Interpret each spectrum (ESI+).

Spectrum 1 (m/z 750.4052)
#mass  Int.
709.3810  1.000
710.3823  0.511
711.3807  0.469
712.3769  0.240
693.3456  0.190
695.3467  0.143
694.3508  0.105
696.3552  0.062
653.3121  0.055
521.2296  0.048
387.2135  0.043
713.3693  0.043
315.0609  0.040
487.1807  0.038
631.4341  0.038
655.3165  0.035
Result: Neutral losses: C4H8 to 694.3508. Ranked ion formulas (unconfirmed): C39H60NO13+ (94% of fragment height). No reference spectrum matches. It comes off at 7.6 min.

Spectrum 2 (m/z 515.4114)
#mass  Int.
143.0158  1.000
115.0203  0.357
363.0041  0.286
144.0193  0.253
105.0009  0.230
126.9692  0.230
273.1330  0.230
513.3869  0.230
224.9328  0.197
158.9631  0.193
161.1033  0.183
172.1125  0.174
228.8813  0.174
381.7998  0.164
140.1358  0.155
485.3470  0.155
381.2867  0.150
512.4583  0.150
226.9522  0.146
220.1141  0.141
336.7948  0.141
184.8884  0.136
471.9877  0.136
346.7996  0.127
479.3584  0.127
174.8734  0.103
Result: Ion formula probably C30H59O4S+. Much of the strong signal is not assigned to this ion. It comes off at 7.7 min.

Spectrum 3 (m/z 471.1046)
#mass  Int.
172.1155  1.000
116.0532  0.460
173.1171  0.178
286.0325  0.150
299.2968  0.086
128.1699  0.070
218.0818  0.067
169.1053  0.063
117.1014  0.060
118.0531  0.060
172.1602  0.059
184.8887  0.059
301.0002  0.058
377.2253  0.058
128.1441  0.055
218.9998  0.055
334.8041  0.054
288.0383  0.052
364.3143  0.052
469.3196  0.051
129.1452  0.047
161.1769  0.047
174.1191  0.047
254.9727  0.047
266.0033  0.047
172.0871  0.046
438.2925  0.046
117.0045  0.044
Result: Small ions: 128.1441 C8H18N+, 117.1014 C5H13N2O+. Ranked ion formulas (unconfirmed): C19H23N2O10S+ (69% of fragment height). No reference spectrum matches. It comes off at 7.8 min.

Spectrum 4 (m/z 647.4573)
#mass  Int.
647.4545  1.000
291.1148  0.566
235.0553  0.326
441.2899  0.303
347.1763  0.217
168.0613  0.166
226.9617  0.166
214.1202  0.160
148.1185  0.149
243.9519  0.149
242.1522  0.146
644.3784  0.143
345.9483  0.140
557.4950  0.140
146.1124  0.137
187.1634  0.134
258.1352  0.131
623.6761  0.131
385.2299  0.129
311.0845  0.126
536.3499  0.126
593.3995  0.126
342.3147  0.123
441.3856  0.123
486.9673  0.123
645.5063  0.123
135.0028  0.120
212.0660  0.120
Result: The ion is C42H64O3P+. This scan alone may not settle the call. It comes off at 7.8 min.

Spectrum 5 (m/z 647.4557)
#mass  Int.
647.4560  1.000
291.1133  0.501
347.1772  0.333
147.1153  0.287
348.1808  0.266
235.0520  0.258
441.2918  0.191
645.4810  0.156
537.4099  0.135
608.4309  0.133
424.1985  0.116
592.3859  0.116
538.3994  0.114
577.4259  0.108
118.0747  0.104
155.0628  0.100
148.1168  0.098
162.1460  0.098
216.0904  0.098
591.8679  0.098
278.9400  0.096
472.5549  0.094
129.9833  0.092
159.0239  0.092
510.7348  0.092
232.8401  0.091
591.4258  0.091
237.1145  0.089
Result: The ion is C42H64O3P+. This scan alone may not settle the call. It comes off at 7.8 min.

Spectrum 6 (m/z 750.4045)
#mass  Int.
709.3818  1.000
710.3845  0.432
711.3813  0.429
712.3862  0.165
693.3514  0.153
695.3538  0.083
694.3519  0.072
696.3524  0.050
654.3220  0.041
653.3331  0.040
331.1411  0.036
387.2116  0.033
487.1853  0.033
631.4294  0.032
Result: Ranked ion formulas (unconfirmed): C39H60NO13+ (95% of fragment height). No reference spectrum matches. It comes off at 7.8 min.

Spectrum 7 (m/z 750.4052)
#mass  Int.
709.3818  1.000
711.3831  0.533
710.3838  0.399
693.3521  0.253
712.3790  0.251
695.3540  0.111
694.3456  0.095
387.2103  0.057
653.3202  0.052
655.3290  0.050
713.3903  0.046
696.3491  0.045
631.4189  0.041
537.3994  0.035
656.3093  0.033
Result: Ranked ion formulas (unconfirmed): C39H60NO13+ (92% of fragment height). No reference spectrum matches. It comes off at 7.8 min.

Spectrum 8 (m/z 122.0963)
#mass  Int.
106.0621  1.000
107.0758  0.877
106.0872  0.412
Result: The ion is C8H12N+. This scan alone may not settle the call. Much of the strong signal is not assigned to this ion. It comes off at 7.8 min.

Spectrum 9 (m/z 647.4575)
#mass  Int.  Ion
647.4586  1.000  precursor
347.1744  0.340  C20H28O3P+
147.1181  0.265  C11H15+
235.0522  0.242
291.1136  0.208  C16H20O3P+
441.2957  0.121
292.1181  0.112
348.1810  0.100
591.4031  0.057  C38H56O3P+
537.3962  0.054
385.2276  0.053
442.2940  0.049
329.1842  0.044
403.2372  0.040  C24H36O3P+
235.8538  0.033
368.1570  0.033
592.3990  0.033
189.1648  0.033  C14H21+
236.0589  0.031
538.4053  0.030
325.6603  0.030
343.3170  0.030
265.2017  0.028
298.1612  0.028
386.2252  0.028
477.8391  0.028
146.8855  0.028
273.1047  0.027
Result: [M+H]+ of C42H63O3P; best candidate, uncertain: Irgafos 168, CC(C)(C)c1ccc(OP(Oc2ccc(C(C)(C)C)cc2C(C)(C)C)Oc2ccc(C(C)(C)C)cc2C(C)(C)C)c(C(C)(C)C)c1. (p = 0.65). It comes off at 7.9 min.
Candidates for C42H63O3P [M+H]+, with the chance of each: 0.65 Irgafos 168, CC(C)(C)c1ccc(OP(Oc2ccc(C(C)(C)C)cc2C(C)(C)C)Oc2ccc(C(C)(C)C)cc2C(C)(C)C)c(C(C)(C)C)c1; 0.03 tris[2-tert-butyl-4-(2-methylpropyl)phenyl] phosphite, CC(C)Cc1ccc(OP(Oc2ccc(CC(C)C)cc2C(C)(C)C)Oc2ccc(CC(C)C)cc2C(C)(C)C)c(C(C)(C)C)c1; 0.32 something else

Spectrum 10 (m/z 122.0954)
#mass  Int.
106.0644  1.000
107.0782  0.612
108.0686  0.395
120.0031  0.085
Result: The ion is C8H12N+. This scan alone may not settle the call. It comes off at 7.9 min.

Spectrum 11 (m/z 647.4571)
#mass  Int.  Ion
647.4577  1.000  precursor
347.1778  0.364
235.0515  0.280  C12H12O3P+
147.1173  0.271  C11H15+
291.1129  0.269  C16H20O3P+
441.2898  0.128
189.1656  0.111  C14H21+
591.3941  0.111  C38H56O3P+
442.2981  0.102
292.1190  0.097
385.2289  0.077
348.1785  0.077
479.2770  0.064  C30H40O3P+
236.0558  0.060
534.2953  0.054
645.4200  0.051
161.1281  0.050
586.4131  0.048
592.3978  0.037
105.0672  0.037
424.2048  0.036
288.1731  0.035
538.4012  0.035
190.1621  0.034
368.1532  0.034
423.2096  0.034  C26H32O3P+
474.2764  0.034
199.1419  0.033
Result: [M+H]+ of C42H63O3P; best candidate, uncertain: Irgafos 168, CC(C)(C)c1ccc(OP(Oc2ccc(C(C)(C)C)cc2C(C)(C)C)Oc2ccc(C(C)(C)C)cc2C(C)(C)C)c(C(C)(C)C)c1. (p = 0.65). It comes off at 7.9 min.
Candidates for C42H63O3P [M+H]+, with the chance of each: 0.65 Irgafos 168, CC(C)(C)c1ccc(OP(Oc2ccc(C(C)(C)C)cc2C(C)(C)C)Oc2ccc(C(C)(C)C)cc2C(C)(C)C)c(C(C)(C)C)c1; 0.03 tris[2-tert-butyl-4-(2-methylpropyl)phenyl] phosphite, CC(C)Cc1ccc(OP(Oc2ccc(CC(C)C)cc2C(C)(C)C)Oc2ccc(CC(C)C)cc2C(C)(C)C)c(C(C)(C)C)c1; 0.32 something else

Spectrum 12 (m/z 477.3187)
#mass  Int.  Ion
365.1975  1.000  C18H30NaO6+
153.0510  0.698  C6H10NaO3+
477.3197  0.439  precursor
253.0689  0.396
359.1653  0.388
474.3906  0.367
95.0824  0.331
353.1629  0.309
192.0329  0.295
475.3101  0.295
366.2027  0.288
284.1163  0.281
190.1345  0.273
171.0621  0.252  C6H12NaO4+
189.0903  0.252
373.2496  0.252
149.0207  0.237  C6H6NaO3+
459.5270  0.223
475.2710  0.216
342.0936  0.187
341.1335  0.122
Result: Likely formula C26H46O6 ([M+Na]+, ion C26H46NaO6+). This scan alone may not settle the call. (p = 0.83). It comes off at 8.0 min.

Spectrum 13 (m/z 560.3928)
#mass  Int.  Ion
560.3906  1.000
448.2707  0.818  C23H39NNaO6+
236.1312  0.675  C13H18NO3+
500.3753  0.536
190.1260  0.531
216.0940  0.493
218.1163  0.450
197.0805  0.387
337.1435  0.378
388.2491  0.373  C21H35NNaO4+
254.1434  0.344
208.1290  0.278  C10H19NNaO2+
501.3750  0.278
304.1809  0.258
148.0647  0.249
237.1359  0.239
282.2733  0.234
303.1591  0.234
449.2803  0.234
153.0564  0.225  C8H9O3+
164.1193  0.225
386.2469  0.225
163.0745  0.220
558.3889  0.220
181.1238  0.215  C11H17O2+
499.3813  0.215  C30H52NaO4+
105.0011  0.211
234.1175  0.211
Result: Likely formula C31H55NO6 ([M+Na]+, ion C31H55NNaO6+). This scan alone may not settle the call. (p = 0.76). It comes off at 8.0 min.

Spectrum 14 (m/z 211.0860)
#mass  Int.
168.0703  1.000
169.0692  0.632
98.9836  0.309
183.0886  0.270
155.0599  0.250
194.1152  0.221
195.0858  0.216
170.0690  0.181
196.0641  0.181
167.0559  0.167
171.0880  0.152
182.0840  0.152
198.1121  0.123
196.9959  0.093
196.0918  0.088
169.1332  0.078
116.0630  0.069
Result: Likely formula C13H10N2O ([M+H]+, ion C13H11N2O+). It comes off at 8.1 min.

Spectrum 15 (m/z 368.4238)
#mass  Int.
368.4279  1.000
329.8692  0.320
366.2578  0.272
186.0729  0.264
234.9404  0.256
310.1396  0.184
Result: Ion formula probably C25H54N+. Much of the strong signal is not assigned to this ion. It comes off at 8.1 min.

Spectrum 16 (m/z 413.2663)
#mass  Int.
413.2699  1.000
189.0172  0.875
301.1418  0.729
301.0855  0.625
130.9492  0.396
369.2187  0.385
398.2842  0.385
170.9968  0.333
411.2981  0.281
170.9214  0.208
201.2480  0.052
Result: [M+Na]+ of C24H38O4; a weak lead is Dioctyl Phthalate, CCCCCCCCOC(=O)c1ccccc1C(=O)OCCCCCCCC or something close to it. It comes off at 8.1 min.

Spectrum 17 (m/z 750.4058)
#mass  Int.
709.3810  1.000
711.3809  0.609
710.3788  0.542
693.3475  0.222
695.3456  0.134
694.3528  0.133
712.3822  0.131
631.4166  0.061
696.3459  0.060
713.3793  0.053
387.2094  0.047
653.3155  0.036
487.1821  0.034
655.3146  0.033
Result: Neutral losses: C4H8 to 694.3528. Ranked ion formulas (unconfirmed): C39H60NO13+ (92% of fragment height). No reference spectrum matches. It comes off at 8.1 min.

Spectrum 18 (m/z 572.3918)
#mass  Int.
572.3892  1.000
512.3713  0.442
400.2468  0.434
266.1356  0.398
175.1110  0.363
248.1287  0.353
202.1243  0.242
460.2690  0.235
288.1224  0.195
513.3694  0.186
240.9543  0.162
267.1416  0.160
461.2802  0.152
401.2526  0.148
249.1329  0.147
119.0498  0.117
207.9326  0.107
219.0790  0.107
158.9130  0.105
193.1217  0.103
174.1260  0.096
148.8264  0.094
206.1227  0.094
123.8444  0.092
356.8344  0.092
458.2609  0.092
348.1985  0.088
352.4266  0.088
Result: Neutral losses: C2H4O2 to 512.3713. Ranked ion formulas (unconfirmed): C27H59NO9P+ (88% of fragment height). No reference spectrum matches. It comes off at 8.2 min.

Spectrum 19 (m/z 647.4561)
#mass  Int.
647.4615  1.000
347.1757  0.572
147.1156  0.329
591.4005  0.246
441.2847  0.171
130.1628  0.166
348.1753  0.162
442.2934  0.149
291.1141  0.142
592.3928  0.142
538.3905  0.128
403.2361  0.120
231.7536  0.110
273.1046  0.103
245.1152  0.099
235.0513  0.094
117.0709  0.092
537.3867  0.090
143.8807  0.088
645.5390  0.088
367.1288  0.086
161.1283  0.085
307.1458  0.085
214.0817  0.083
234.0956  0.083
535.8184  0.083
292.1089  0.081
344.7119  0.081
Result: Ion formula probably C42H64O3P+. This scan alone may not settle the call. It comes off at 8.2 min.

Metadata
Acquired on: maXis
Preparation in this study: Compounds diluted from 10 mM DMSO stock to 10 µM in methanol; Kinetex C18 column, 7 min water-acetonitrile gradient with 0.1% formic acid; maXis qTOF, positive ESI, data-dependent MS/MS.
This injection: run type: standard; method: Bruker maXis qTOF, positive ESI, C18 reversed phase LC-MS/MS; material: natural product library compound MLS000697723
Project: NIH Natural Products Library
